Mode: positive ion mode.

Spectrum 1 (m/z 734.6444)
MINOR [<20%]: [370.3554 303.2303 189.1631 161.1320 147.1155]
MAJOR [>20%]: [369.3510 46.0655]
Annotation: Fragments with one fitting formula: 161.1320 C12H17+, 46.0655 C2H8N+.

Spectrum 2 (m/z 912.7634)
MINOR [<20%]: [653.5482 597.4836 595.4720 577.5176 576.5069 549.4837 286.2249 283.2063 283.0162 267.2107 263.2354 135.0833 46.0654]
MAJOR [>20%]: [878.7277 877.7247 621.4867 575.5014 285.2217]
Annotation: Ion formula probably C57H102NO7+.
Annotated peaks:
- 267.2107 = C20H27+
- 283.2063 = C20H27O+
- 285.2217 = C20H29O+
- 575.5014 = C37H67O4+
- 577.5176 = C37H69O4+
- 595.4720 = C39H63O4+
- 653.5482 = C43H73O4+
- 877.7247 = C57H97O6+ (loss of H2O + NH3)

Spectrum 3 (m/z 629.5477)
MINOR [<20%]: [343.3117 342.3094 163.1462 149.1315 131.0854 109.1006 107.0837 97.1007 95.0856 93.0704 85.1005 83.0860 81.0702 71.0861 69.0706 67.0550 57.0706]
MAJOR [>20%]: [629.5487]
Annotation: Ion formula probably C41H73O4+. (p = 0.74).
Annotated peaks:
- 57.0706 = C4H9+
- 67.0550 = C5H7+
- 69.0706 = C5H9+
- 71.0861 = C5H11+
- 81.0702 = C6H9+
- 83.0860 = C6H11+
- 85.1005 = C6H13+
- 93.0704 = C7H9+
- 95.0856 = C7H11+
- 97.1007 = C7H13+
- 109.1006 = C8H13+
- 131.0854 = C10H11+
- 149.1315 = C11H17+
- 629.5487 = C41H73O4+ (precursor)

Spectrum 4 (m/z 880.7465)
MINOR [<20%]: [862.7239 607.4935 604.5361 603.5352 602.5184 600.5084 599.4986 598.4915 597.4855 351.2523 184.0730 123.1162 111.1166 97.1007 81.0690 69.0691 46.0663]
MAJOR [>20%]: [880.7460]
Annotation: Fragments with one fitting formula: 123.1162 C9H15+, 111.1166 C8H15+, 97.1007 C7H13+.

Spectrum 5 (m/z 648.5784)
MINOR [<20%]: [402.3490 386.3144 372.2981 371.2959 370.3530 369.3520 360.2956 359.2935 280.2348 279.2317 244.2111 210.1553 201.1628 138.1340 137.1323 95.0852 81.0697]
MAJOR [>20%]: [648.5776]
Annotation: Ion formula probably C45H75O2+. What was isolated is the M+1 isotope of that ion.

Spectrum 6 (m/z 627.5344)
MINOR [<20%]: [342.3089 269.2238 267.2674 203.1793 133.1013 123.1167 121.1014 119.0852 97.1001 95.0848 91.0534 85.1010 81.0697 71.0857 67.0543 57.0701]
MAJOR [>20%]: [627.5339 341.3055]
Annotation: Ion formula probably C41H71O4+.
Annotated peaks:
- 57.0701 = C4H9+
- 67.0543 = C5H7+
- 71.0857 = C5H11+
- 81.0697 = C6H9+
- 85.1010 = C6H13+
- 91.0534 = C7H7+
- 95.0848 = C7H11+
- 97.1001 = C7H13+
- 119.0852 = C9H11+
- 121.1014 = C9H13+
- 123.1167 = C9H15+
- 133.1013 = C10H13+
- 203.1793 = C15H23+
- 267.2674 = C18H35O+
- 341.3055 = C21H41O3+
- 627.5339 = C41H71O4+ (precursor)

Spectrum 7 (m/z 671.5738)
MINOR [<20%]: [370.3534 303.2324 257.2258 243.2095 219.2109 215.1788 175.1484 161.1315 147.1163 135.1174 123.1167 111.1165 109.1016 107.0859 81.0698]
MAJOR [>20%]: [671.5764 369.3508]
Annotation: A weak lead: CE 20:5, C47H74O2, [M+H]+. (p = 0.55).
Annotated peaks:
- 81.0698 = C6H9+
- 135.1174 = C10H15+
- 147.1163 = C11H15+
- 161.1315 = C12H17+
- 175.1484 = C13H19+
- 219.2109 = C16H27+
- 243.2095 = C18H27+
- 303.2324 = C20H31O2+
- 369.3508 = C27H45+
- 671.5764 = C47H75O2+ (precursor)

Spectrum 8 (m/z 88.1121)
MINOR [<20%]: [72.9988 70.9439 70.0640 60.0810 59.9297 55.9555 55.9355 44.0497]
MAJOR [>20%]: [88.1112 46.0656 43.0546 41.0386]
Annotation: C5H14N+; most likely C5H13N as [M+H]+. No structure assigned. Likely class: Organonitrogen compounds. (p = 0.89).
Annotated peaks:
- 41.0386 = C3H5+ (loss of C2H9N)
- 43.0546 = C3H7+ (loss of C2H7N)
- 44.0497 = C2H6N+ (loss of C3H8)
- 46.0656 = C2H8N+ (loss of C3H6)
- 60.0810 = C3H10N+ (loss of C2H4)
- 88.1112 = C5H14N+ (precursor)
Candidates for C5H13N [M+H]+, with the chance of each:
- N-ethylpropan-1-amine, CCCNCC, p=0.16
- N,N-dimethylpropan-1-amine, CCCN(C)C, p=0.08
- N-ethylpropan-2-amine, CCNC(C)C, p=0.04
- methanidyl-methyl-propan-2-ylazanium, [CH2-][NH+](C)C(C)C, p=0.03
- none of these, p=0.69

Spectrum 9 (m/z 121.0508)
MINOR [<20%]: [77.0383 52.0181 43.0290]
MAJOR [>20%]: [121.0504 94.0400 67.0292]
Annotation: [M+H]+ of C5H4N4, probably Purine, c1ncc2nc[nH]c2n1. (p = 0.86).
Annotated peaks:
- 52.0181 = C3H2N+ (loss of C2H3N3)
- 67.0292 = C3H3N2+ (loss of C2H2N2)
- 94.0400 = C4H4N3+ (loss of HCN)
- 121.0504 = C5H5N4+ (precursor)
Candidates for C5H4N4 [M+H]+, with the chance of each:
- Purine, c1ncc2nc[nH]c2n1, p=0.86
- none of these, p=0.14

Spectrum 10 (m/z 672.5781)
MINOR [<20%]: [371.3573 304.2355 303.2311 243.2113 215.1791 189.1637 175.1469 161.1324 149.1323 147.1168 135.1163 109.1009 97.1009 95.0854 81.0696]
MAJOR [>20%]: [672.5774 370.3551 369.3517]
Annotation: Fragments with one fitting formula: 161.1324 C12H17+, 149.1323 C11H17+, 147.1168 C11H15+, 135.1163 C10H15+, 109.1009 C8H13+, 97.1009 C7H13+, 95.0854 C7H11+, 81.0696 C6H9+.

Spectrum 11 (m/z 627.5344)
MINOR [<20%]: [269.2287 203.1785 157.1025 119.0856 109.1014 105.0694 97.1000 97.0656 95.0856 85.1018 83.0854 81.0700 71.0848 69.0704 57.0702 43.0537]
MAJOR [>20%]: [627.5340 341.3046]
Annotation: Ion formula probably C41H71O4+. (p = 0.79).
Annotated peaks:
- 43.0537 = C3H7+
- 57.0702 = C4H9+
- 69.0704 = C5H9+
- 71.0848 = C5H11+
- 81.0700 = C6H9+
- 83.0854 = C6H11+
- 85.1018 = C6H13+
- 95.0856 = C7H11+
- 97.0656 = C6H9O+
- 105.0694 = C8H9+
- 109.1014 = C8H13+
- 119.0856 = C9H11+
- 203.1785 = C15H23+
- 341.3046 = C21H41O3+
- 627.5340 = C41H71O4+ (precursor)

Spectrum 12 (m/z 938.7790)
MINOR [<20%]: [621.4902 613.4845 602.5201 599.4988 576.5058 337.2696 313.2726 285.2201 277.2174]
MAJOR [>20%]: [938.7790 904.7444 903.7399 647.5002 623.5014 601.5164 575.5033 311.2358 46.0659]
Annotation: Ion formula probably C59H104NO7+. (p = 0.56).
Annotated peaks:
- 285.2201 = C20H29O+
- 311.2358 = C22H31O+
- 313.2726 = C19H37O3+
- 575.5033 = C37H67O4+
- 601.5164 = C39H69O4+
- 623.5014 = C41H67O4+
- 903.7399 = C59H99O6+ (loss of H2O + NH3)
- 938.7790 = C59H104NO7+ (precursor)

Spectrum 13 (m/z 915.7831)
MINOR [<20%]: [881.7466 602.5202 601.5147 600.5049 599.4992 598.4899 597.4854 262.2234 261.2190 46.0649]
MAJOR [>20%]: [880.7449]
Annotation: Mass differences fit H2O + NH3 to 880.7449. Fragments with one fitting formula: 46.0649 C2H8N+.

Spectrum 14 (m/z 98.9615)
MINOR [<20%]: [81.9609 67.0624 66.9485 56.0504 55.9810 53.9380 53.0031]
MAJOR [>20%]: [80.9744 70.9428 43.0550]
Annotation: Reads as inorganic or metal-containing ion. (p = 0.80).

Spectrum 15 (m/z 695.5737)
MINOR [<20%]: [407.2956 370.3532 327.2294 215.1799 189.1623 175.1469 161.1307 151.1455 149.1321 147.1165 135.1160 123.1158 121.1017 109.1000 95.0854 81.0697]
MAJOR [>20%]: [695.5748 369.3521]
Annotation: Fragments with one fitting formula: 149.1321 C11H17+, 147.1165 C11H15+, 95.0854 C7H11+.

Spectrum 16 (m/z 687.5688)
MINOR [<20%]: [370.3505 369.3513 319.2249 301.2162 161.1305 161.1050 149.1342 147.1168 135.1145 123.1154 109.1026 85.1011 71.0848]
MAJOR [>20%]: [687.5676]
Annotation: Fragments with one fitting formula: 147.1168 C11H15+. Ranked ion formulas (unconfirmed): C45H76NaO3+ (65% of fragment height).

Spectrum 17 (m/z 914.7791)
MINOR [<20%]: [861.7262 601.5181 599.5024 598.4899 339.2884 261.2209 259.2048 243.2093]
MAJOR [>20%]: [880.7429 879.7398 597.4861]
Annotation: Ion formula probably C57H104NO7+.
Annotated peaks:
- 261.2209 = C18H29O+
- 597.4861 = C39H65O4+
- 599.5024 = C39H67O4+
- 601.5181 = C39H69O4+
- 879.7398 = C57H99O6+ (loss of H2O + NH3)

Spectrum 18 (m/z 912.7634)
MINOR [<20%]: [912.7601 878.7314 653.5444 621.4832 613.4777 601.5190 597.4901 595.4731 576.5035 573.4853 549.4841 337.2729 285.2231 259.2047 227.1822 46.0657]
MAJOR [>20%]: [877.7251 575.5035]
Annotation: Ion formula probably C57H102NO7+.
Annotated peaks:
- 259.2047 = C18H27O+
- 337.2729 = C21H37O3+
- 573.4853 = C37H65O4+
- 575.5035 = C37H67O4+
- 595.4731 = C39H63O4+
- 601.5190 = C39H69O4+
- 877.7251 = C57H97O6+ (loss of H2O + NH3)
- 912.7601 = C57H102NO7+ (precursor)

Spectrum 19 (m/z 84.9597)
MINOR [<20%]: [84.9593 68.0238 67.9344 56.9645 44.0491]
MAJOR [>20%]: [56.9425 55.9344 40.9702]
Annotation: Reads as inorganic or metal-containing ion. (p = 0.80).

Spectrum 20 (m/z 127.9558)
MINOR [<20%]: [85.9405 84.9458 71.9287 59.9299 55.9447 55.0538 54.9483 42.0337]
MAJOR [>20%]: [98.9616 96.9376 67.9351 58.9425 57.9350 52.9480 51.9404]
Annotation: Reads as inorganic or metal-containing ion. (p = 0.80).

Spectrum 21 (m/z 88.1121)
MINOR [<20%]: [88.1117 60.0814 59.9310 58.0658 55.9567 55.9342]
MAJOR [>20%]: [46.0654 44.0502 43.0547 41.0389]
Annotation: C5H14N+; most likely C5H13N as [M+H]+. No structure assigned. Likely class: Organonitrogen compounds. (p = 0.89).
Annotated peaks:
- 41.0389 = C3H5+ (loss of C2H9N)
- 43.0547 = C3H7+ (loss of C2H7N)
- 44.0502 = C2H6N+ (loss of C3H8)
- 46.0654 = C2H8N+ (loss of C3H6)
- 58.0658 = C3H8N+ (loss of C2H6)
- 60.0814 = C3H10N+ (loss of C2H4)
- 88.1117 = C5H14N+ (precursor)
Candidates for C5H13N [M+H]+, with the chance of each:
- N-ethylpropan-1-amine, CCCNCC, p=0.16
- N,N-dimethylpropan-1-amine, CCCN(C)C, p=0.08
- N-ethylpropan-2-amine, CCNC(C)C, p=0.04
- methanidyl-methyl-propan-2-ylazanium, [CH2-][NH+](C)C(C)C, p=0.03
- none of these, p=0.69

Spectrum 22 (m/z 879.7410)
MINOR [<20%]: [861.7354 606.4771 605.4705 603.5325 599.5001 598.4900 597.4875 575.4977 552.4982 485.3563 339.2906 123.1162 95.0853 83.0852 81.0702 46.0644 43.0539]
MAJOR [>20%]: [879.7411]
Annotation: Ion formula probably C57H99O6+.
Annotated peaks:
- 43.0539 = C3H7+
- 81.0702 = C6H9+
- 83.0852 = C6H11+
- 95.0853 = C7H11+
- 123.1162 = C9H15+
- 597.4875 = C39H65O4+
- 603.5325 = C39H71O4+
- 879.7411 = C57H99O6+ (precursor)

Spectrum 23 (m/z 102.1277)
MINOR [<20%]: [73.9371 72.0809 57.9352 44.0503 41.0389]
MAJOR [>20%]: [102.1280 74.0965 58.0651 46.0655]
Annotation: [M+H]+ of C6H15N, probably Triethylamine, CCN(CC)CC. Likely class: Organonitrogen compounds. (p = 0.80).
Annotated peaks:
- 44.0503 = C2H6N+ (loss of C4H10)
- 46.0655 = C2H8N+ (loss of C4H8)
- 58.0651 = C3H8N+ (loss of C3H8)
- 72.0809 = C4H10N+ (loss of C2H6)
- 74.0965 = C4H12N+ (loss of C2H4)
- 102.1280 = C6H16N+ (precursor)
Candidates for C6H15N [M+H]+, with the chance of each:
- Triethylamine, CCN(CC)CC, p=0.80
- none of these, p=0.20

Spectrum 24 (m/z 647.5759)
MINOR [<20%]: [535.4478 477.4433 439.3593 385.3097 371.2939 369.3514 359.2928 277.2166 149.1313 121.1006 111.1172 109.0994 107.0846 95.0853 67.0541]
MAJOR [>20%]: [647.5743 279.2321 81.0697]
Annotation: Ion formula probably C45H75O2+. Likely class: Steroids and steroid derivatives. (p = 0.71).
Annotated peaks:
- 67.0541 = C5H7+
- 81.0697 = C6H9+
- 95.0853 = C7H11+
- 107.0846 = C8H11+
- 111.1172 = C8H15+
- 121.1006 = C9H13+
- 277.2166 = C18H29O2+
- 279.2321 = C18H31O2+
- 359.2928 = C24H39O2+
- 369.3514 = C27H45+
- 371.2939 = C25H39O2+
- 385.3097 = C26H41O2+
- 477.4433 = C35H57+
- 647.5743 = C45H75O2+ (precursor)

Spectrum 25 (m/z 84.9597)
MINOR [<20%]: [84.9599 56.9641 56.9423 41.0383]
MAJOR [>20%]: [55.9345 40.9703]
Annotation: Reads as inorganic or metal-containing ion. (p = 0.80).

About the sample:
Source: Homo sapiens
Instrument: 6545 Q-TOF LC/MS
Study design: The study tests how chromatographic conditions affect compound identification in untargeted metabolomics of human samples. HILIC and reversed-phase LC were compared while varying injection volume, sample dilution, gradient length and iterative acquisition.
Dose: 05 uL injection
Project: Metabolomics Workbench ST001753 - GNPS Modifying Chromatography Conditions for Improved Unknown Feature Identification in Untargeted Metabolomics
